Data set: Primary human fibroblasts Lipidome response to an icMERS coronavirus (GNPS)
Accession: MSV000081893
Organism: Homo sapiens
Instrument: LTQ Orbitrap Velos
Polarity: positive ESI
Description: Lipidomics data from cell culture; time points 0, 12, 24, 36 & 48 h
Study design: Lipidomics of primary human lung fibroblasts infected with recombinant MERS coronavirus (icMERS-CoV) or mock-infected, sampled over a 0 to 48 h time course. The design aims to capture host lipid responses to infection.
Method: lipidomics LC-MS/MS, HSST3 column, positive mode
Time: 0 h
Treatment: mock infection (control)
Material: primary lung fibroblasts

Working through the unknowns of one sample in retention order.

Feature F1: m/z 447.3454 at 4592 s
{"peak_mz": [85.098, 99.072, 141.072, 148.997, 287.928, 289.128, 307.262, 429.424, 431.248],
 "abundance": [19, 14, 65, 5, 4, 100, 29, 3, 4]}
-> Tentative composition C28H47O4+. A better scan would help confirm this. Much of the strong signal is not assigned to this ion.

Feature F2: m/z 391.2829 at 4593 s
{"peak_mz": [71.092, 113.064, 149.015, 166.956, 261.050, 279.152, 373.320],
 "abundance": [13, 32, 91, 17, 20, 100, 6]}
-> Tentative composition C24H39O4+. A better scan would help confirm this. Much of the strong signal is not assigned to this ion.

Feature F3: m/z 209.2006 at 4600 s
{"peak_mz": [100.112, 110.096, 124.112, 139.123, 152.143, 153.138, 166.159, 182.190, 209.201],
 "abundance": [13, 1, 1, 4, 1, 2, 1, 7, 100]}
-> Fragment formulas: 182.190 C12H24N+, 166.159 C11H20N+, 153.138 C9H17N2+, 152.143 C10H18N+, 139.123 C8H15N2+, 100.112 C6H14N+. Likely formula C13H24N2 ([M+H]+, ion C13H25N2+). Confidence 0.82.

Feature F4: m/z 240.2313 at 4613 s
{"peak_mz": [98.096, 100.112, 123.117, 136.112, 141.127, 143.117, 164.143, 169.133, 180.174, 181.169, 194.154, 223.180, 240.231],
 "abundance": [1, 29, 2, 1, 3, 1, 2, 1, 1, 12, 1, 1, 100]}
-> Peaks explained: 141.127 C9H17O+, 123.117 C9H15+, 100.112 C6H14N+. Tentative composition C15H30NO+. Confidence 0.64.

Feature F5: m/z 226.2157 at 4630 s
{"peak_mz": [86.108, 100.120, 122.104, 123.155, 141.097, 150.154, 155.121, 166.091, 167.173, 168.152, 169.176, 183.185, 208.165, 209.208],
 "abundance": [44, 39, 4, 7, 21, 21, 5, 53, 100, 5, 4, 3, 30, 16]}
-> Tentative composition C14H28NO+. A better scan would help confirm this. Much of the strong signal is not assigned to this ion.

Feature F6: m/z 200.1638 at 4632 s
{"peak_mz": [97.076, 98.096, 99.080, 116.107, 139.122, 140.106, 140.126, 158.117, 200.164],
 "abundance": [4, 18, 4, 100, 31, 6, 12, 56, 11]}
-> Fragments: 158.117 C8H16NO2+, 116.107 C6H14NO+, 98.096 C6H12N+. Likely formula C11H21NO2 ([M+H]+, ion C11H22NO2+). Confidence 0.74.

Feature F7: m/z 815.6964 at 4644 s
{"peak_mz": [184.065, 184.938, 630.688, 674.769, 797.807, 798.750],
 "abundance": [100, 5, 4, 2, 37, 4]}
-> Likely formula C47H95N2O6P ([M+H]+, ion C47H96N2O6P+). A better scan would help confirm this. Confidence 0.91.

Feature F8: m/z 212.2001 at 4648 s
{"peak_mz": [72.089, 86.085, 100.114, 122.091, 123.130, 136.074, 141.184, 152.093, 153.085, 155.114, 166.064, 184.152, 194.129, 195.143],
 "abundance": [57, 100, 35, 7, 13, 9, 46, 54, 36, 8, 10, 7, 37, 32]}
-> Tentative composition C13H26NO+. Much of the strong signal is not assigned to this ion.

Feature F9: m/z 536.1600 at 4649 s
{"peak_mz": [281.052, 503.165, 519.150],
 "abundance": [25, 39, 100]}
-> Reads as siloxane background ion. A better scan would help confirm this. Confidence 0.93.

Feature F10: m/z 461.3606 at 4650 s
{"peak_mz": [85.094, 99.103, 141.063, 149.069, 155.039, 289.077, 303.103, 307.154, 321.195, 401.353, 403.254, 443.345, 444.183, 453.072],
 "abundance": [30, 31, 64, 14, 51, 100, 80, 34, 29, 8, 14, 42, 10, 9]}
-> The ion is C29H49O4+. A better scan would help confirm this. Much of the strong signal is not assigned to this ion.

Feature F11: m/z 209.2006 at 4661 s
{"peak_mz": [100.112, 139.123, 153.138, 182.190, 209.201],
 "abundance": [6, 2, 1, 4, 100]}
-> Fragment formulas: 182.190 C12H24N+, 153.138 C9H17N2+, 139.123 C8H15N2+, 100.112 C6H14N+. Likely formula C13H24N2 ([M+H]+, ion C13H25N2+). Confidence 0.82.

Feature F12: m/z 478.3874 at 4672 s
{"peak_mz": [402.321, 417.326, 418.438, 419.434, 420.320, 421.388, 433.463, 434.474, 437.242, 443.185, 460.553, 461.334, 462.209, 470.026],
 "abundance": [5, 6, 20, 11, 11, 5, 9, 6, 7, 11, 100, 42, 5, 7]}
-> Tentative composition C29H52NO4+. A better scan would help confirm this. Much of the strong signal is not assigned to this ion.

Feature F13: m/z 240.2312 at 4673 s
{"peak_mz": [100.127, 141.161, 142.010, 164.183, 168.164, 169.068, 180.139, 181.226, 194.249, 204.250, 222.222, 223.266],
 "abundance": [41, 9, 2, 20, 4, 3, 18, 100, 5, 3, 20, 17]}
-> Tentative composition C15H30NO+. Much of the strong signal is not assigned to this ion.

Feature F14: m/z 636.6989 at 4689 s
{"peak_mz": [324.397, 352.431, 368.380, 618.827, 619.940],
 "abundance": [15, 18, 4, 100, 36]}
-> Reads as inorganic or metal-containing ion. A better scan would help confirm this. Confidence 0.76.

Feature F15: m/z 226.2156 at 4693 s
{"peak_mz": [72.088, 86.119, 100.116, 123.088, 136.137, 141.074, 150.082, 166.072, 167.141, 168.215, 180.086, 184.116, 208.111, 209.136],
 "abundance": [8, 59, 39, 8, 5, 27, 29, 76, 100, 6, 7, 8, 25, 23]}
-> Tentative composition C14H28NO+. A better scan would help confirm this. Much of the strong signal is not assigned to this ion.

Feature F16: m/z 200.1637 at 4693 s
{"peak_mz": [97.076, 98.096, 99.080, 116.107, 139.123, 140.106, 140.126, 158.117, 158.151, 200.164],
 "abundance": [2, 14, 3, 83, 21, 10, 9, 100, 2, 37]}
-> Fragment formulas: 158.117 C8H16NO2+, 116.107 C6H14NO+, 98.096 C6H12N+. Likely formula C11H21NO2 ([M+H]+, ion C11H22NO2+). Confidence 0.74.

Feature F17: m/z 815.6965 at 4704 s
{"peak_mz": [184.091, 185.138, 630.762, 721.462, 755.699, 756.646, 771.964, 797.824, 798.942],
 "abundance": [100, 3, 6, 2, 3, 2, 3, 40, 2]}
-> The ion is C47H96N2O6P+. A better scan would help confirm this. Much of the strong signal is not assigned to this ion.

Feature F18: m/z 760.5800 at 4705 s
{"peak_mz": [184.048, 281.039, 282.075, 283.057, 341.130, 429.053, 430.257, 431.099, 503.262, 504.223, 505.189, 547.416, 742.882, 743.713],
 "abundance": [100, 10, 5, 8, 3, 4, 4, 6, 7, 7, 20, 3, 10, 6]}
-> Tentative composition C42H83NO8P+. A better scan would help confirm this. Much of the strong signal is not assigned to this ion.

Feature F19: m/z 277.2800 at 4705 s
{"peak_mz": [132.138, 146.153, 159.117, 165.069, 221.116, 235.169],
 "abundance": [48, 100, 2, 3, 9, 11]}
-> Not annotated.

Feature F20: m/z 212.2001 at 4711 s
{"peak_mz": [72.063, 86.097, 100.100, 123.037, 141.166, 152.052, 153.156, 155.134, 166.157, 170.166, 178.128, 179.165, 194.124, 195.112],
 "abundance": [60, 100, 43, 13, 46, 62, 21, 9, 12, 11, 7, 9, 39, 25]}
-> Tentative composition C13H26NO+. Much of the strong signal is not assigned to this ion.

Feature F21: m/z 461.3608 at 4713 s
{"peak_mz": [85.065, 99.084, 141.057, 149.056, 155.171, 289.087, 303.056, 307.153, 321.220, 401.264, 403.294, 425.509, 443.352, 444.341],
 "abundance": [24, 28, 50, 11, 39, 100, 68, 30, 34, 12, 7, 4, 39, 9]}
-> Tentative composition C29H49O4+. A better scan would help confirm this. Much of the strong signal is not assigned to this ion.

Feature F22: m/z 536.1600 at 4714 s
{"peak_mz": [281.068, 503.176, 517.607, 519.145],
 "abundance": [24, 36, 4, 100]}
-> Reads as siloxane background ion. A better scan would help confirm this. Confidence 0.93.

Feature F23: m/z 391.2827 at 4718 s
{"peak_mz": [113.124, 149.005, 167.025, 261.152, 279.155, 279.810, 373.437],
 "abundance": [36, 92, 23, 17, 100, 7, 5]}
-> Tentative composition C24H39O4+. Much of the strong signal is not assigned to this ion.

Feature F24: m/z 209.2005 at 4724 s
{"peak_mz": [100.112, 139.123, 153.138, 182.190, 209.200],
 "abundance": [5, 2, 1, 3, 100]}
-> Peaks explained: 182.190 C12H24N+, 153.138 C9H17N2+, 139.123 C8H15N2+, 100.112 C6H14N+. Likely formula C13H24N2 ([M+H]+, ion C13H25N2+). Confidence 0.82.

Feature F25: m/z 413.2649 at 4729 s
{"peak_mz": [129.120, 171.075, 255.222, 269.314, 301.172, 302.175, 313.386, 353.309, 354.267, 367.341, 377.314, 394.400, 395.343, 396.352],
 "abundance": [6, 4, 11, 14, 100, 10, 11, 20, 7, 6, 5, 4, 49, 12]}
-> Tentative composition C24H38NaO4+.

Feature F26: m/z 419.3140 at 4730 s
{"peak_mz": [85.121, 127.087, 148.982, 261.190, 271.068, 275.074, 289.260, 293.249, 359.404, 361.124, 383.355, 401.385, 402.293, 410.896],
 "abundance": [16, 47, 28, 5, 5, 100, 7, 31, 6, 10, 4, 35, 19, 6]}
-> Tentative composition C26H43O4+. A better scan would help confirm this. Much of the strong signal is not assigned to this ion.

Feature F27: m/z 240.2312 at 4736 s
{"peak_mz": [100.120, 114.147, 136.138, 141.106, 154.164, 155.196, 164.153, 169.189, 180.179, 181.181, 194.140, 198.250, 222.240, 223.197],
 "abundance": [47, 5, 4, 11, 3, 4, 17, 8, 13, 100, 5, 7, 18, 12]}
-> Tentative composition C15H30NO+. A better scan would help confirm this. Much of the strong signal is not assigned to this ion.

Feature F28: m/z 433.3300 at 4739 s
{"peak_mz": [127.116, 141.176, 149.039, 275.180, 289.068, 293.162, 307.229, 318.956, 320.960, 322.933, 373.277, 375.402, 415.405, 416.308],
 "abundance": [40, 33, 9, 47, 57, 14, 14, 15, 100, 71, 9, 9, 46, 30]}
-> Tentative composition C27H45O4+. This spectrum alone may not be enough to confirm it. Much of the strong signal is not assigned to this ion.

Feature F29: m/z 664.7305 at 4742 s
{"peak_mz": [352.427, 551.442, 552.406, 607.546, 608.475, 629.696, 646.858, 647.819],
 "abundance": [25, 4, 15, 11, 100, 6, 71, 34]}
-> Reads as inorganic or metal-containing ion. A better scan would help confirm this. Confidence 0.78.
